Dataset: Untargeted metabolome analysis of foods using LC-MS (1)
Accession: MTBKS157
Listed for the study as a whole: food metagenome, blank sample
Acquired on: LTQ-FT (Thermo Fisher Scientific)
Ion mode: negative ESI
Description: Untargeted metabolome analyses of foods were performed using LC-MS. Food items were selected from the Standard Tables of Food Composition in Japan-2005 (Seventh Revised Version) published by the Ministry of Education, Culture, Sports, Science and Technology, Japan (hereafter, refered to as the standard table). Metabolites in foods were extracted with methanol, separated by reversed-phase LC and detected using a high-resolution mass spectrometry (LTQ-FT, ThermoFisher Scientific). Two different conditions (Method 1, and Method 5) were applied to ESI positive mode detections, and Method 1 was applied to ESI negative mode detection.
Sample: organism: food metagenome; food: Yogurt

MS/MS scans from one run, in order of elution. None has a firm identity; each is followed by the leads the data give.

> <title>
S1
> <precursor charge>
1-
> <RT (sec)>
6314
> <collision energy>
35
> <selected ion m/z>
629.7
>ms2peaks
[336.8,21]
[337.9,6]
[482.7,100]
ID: Likely inorganic or metal-containing ion.

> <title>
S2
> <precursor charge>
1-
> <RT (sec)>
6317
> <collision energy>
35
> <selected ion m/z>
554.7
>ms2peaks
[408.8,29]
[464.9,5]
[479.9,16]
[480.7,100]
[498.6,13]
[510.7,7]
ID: Likely inorganic or metal-containing ion.

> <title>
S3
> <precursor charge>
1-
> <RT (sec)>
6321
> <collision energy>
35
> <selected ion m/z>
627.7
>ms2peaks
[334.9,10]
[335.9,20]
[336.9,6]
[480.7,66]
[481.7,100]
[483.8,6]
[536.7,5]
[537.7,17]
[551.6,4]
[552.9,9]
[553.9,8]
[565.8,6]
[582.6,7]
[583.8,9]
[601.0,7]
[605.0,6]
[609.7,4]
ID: Likely inorganic or metal-containing ion.

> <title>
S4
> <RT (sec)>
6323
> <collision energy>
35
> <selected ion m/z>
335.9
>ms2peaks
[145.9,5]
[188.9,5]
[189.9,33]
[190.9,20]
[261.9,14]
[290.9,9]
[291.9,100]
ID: Likely inorganic or metal-containing ion.

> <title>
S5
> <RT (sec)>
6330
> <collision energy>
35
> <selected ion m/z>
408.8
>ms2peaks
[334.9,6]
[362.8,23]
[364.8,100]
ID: Likely inorganic or metal-containing ion.

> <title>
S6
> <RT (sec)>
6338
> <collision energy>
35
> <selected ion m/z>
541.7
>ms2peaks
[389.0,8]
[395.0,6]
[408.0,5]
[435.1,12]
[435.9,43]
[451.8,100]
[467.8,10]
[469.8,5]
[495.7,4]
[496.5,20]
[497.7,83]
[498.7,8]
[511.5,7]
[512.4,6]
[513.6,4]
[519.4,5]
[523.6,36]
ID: Likely inorganic or metal-containing ion.

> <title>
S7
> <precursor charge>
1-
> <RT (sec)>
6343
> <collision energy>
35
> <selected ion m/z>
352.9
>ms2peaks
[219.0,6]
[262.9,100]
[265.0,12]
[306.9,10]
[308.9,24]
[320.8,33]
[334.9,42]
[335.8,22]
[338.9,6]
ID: Likely inorganic or metal-containing ion.

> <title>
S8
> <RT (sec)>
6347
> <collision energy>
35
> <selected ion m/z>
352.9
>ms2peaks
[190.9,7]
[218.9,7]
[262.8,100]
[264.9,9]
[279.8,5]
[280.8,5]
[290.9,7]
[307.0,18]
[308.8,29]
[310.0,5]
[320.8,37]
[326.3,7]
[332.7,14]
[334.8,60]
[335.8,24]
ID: Likely inorganic or metal-containing ion.

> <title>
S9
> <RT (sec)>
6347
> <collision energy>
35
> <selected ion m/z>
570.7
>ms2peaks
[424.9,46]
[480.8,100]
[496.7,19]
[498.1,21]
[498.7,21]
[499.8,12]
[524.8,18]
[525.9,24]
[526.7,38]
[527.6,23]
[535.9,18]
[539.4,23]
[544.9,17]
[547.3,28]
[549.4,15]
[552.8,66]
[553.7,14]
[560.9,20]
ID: Likely inorganic or metal-containing ion.

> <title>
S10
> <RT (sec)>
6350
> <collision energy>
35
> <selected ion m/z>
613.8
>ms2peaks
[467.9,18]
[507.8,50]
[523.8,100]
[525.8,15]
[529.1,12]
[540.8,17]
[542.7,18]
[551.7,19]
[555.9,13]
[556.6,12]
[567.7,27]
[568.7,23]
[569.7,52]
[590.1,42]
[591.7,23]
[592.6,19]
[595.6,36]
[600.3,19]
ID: Likely inorganic or metal-containing ion. The spectrum may be mixed.

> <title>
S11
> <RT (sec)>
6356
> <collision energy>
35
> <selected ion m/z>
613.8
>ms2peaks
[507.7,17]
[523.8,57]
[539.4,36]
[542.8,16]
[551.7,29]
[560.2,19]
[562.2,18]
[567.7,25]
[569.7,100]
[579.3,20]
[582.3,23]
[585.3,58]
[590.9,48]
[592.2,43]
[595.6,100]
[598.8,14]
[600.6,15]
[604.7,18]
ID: Likely inorganic or metal-containing ion. The spectrum may be mixed.

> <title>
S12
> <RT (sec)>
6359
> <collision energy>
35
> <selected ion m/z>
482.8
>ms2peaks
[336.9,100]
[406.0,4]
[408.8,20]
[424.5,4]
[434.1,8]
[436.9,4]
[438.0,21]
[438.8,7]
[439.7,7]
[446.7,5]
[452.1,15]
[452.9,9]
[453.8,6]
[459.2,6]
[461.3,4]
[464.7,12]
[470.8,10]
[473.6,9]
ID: Likely inorganic or metal-containing ion.

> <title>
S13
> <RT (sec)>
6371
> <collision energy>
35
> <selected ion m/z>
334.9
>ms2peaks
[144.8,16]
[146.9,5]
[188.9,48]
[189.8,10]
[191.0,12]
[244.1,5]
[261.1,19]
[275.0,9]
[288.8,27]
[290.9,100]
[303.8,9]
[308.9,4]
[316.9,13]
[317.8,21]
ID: Likely inorganic or metal-containing ion.

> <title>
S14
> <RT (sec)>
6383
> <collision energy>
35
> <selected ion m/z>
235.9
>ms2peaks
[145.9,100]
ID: Likely inorganic or metal-containing ion.

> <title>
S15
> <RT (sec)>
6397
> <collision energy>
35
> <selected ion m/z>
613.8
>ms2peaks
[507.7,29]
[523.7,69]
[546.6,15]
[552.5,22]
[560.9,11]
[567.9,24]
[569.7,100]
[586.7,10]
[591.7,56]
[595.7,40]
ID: Likely inorganic or metal-containing ion. The spectrum may be mixed.

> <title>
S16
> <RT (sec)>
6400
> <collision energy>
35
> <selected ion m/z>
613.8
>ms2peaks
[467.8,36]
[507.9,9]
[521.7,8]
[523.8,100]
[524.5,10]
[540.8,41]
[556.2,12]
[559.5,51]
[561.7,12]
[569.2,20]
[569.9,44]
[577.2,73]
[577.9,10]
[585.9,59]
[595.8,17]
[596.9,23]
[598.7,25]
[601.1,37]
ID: Likely inorganic or metal-containing ion. The spectrum may be mixed.
